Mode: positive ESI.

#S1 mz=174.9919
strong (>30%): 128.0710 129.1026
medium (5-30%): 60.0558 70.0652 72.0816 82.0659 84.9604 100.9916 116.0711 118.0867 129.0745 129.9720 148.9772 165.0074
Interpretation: Mass differences fit C2H2O3 to 100.9916. No confident formula. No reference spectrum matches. Retention time: 1.4 min.

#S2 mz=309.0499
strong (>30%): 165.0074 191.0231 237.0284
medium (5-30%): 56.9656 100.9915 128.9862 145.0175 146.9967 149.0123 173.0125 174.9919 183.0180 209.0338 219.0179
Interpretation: Reads as metal adduct ion. Retention time: 1.4 min.

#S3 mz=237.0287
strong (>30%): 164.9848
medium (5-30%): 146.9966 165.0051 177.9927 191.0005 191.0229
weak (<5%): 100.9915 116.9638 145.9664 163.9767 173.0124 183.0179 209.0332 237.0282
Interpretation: Reads as metal adduct ion. Retention time: 1.4 min.

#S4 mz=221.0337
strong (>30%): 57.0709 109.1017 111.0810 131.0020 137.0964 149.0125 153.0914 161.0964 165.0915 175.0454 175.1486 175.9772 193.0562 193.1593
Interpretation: Mass differences fit C2H7N to 175.9772. Fragments with one fitting formula: 57.0709 C4H9+. No confident formula. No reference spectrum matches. Retention time: 1.4 min.

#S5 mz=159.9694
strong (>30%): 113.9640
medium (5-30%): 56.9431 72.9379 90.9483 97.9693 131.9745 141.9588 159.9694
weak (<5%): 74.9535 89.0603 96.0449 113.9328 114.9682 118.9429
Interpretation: Reads as inorganic or metal-containing ion. Retention time: 1.5 min.

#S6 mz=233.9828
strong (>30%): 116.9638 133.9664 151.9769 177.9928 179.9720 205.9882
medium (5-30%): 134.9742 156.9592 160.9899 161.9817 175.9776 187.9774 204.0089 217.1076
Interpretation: Reads as inorganic or metal-containing ion. Retention time: 1.5 min.

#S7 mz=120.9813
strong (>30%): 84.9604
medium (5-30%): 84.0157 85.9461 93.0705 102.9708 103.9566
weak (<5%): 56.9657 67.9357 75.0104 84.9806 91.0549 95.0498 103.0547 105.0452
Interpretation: Reads as calcium adduct ion (CaCH5O4+). Retention time: 1.5 min.

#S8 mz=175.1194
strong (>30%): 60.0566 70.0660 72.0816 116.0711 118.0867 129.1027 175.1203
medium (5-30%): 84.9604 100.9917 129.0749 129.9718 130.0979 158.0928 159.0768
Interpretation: Ion C6H15N4O2+, likely [M+H]+ of C6H14N4O2; structure open. Retention time: 1.5 min.

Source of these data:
Organism: Mus musculus
Instrument: Q-Exactive
Study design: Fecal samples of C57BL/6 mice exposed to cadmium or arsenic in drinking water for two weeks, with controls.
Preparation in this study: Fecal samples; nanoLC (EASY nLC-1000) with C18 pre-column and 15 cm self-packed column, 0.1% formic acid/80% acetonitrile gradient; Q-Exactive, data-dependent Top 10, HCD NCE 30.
Method: nanoLC Q-Exactive positive DDA
Strain: C57BL/6
Medium: drinking water
Material: feces
Time: 2 weeks exposure
Study: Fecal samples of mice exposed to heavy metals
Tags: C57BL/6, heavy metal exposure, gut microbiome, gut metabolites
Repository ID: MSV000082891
